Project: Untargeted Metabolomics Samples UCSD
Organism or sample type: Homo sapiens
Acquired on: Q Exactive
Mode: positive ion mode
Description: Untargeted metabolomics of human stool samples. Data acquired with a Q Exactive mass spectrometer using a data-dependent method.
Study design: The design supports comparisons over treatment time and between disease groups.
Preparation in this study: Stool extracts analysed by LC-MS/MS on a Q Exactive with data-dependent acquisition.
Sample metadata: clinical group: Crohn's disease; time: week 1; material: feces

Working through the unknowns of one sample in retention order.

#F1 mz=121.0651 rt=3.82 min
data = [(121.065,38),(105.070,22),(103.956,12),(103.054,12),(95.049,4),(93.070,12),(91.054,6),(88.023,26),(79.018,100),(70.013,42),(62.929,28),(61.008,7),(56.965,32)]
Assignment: Fragments: 103.054 C8H7+, 95.049 C6H7O+, 93.070 C7H9+, 91.054 C7H7+, 79.018 C5H3O+. Composition C8H9O+; not identified further.

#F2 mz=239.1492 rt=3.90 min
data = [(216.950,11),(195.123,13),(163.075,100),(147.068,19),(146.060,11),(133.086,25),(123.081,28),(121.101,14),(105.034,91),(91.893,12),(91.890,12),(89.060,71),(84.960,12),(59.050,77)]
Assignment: Fragment formulas: 133.086 C6H13O3+, 123.081 C8H11O+, 121.101 C9H13+, 105.034 C7H5O+, 89.060 C4H9O2+, 59.050 C3H7O+. Composition C10H23O6+; not identified further.

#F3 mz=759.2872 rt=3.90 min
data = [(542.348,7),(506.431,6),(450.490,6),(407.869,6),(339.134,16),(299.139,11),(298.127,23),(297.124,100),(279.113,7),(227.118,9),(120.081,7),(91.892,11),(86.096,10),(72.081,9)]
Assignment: C39H43N4O12+; most likely C39H42N4O12 as [M+H]+. No structure assigned. A better scan would help confirm this.

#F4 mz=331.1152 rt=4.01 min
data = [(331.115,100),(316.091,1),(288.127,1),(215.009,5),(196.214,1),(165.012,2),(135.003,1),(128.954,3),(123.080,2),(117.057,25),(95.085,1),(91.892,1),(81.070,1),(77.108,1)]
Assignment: Composition C16H20NaO6+; not identified further. This ion alone may not settle the call.

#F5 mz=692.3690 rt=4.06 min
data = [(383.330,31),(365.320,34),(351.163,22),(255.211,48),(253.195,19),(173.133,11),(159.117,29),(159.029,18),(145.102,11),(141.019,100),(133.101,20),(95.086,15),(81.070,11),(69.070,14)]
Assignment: Low-mass fragments fit 159.117 C12H15+, 141.019 C6H5O4+, 133.101 C10H13+.

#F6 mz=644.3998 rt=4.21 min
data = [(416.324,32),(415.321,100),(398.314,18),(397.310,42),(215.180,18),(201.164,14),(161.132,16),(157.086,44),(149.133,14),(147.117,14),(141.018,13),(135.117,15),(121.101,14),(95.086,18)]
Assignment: Low-mass fragments fit 161.132 C12H17+, 157.086 C8H13O3+, 95.086 C7H11+.

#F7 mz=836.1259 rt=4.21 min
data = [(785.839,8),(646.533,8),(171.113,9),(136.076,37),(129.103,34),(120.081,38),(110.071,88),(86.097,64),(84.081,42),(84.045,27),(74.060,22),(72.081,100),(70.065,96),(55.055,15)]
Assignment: Low-mass fragments fit 110.071 C5H8N3+, 72.081 C4H10N+, 70.065 C4H8N+. Commonly read as 110.071 (histidine immonium), 70.065 (proline immonium), though other structures fit.

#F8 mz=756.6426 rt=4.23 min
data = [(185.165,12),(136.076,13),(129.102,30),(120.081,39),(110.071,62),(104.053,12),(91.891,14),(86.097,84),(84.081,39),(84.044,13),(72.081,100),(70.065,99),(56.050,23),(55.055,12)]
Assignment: Low-mass fragments fit 86.097 C5H12N+, 72.081 C4H10N+, 70.065 C4H8N+. Commonly read as 86.097 (leucine or isoleucine immonium), 70.065 (proline immonium), though other structures fit.

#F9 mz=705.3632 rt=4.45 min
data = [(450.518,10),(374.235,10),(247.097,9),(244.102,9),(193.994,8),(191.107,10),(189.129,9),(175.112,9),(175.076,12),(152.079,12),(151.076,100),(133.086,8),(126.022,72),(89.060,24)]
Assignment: Low-mass fragments fit 133.086 C6H13O3+, 89.060 C4H9O2+. Commonly read as 89.060 (polyethylene glycol unit), though other structures fit.

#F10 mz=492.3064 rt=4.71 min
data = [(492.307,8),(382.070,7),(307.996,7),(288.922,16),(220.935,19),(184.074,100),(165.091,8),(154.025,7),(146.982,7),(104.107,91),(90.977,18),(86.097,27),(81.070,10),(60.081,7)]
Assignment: Candidate ion formulas, none certain: C26H42N3O6+, score 0.12. Low-mass fragments fit 104.107 C5H14NO+, 86.097 C5H12N+, 81.070 C6H9+. Commonly read as 104.107 (choline), though other structures fit.

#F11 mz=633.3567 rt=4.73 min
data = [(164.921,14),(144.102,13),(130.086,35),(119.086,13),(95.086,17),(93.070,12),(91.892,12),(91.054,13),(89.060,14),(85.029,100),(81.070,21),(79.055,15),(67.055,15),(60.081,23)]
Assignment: Candidate ion formulas, none certain: C34H53N2O7S+, score 0.45. Low-mass fragments fit 130.086 C6H12NO2+, 85.029 C4H5O2+, 60.081 C3H10N+. Commonly read as 85.029 (the acylcarnitine marker), though other structures fit.

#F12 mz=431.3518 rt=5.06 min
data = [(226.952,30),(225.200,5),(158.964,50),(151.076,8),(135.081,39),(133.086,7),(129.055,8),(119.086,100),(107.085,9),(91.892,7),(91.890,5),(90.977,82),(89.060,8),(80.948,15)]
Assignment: Main product ions: 135.081 C9H11O+, 119.086 C9H11+, 107.085 C8H11+. Ion formula probably C28H47O3+. Some main peaks are unassigned, so the spectrum may be mixed.

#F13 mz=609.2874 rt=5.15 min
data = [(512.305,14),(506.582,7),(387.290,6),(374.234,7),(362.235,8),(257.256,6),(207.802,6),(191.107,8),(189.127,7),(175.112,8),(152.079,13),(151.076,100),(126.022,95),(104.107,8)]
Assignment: Low-mass fragments fit 151.076 C9H11O2+, 104.107 C5H14NO+.

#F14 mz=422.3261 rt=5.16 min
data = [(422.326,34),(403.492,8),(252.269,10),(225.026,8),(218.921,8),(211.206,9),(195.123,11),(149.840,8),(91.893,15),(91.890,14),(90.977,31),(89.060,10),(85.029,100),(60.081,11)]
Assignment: Fragments: 252.269 C17H34N+, 211.206 C14H27O+, 85.029 C4H5O2+, 60.081 C3H10N+. Ion formula probably C25H44NO4+.

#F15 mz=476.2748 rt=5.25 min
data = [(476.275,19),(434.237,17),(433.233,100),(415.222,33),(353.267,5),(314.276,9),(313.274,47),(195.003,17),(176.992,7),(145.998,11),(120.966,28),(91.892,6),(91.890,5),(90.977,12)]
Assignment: Fragment formulas: 433.233 C19H39NaO7P+, 415.222 C19H37NaO6P+, 313.274 C19H37O3+, 195.003 C3H9NaO6P+, 176.992 C3H7NaO5P+, 145.998 C2H6NNaO3P+. Tentatively the lipid LPE 16:0 (C21H44NO7P, [M+Na]+).
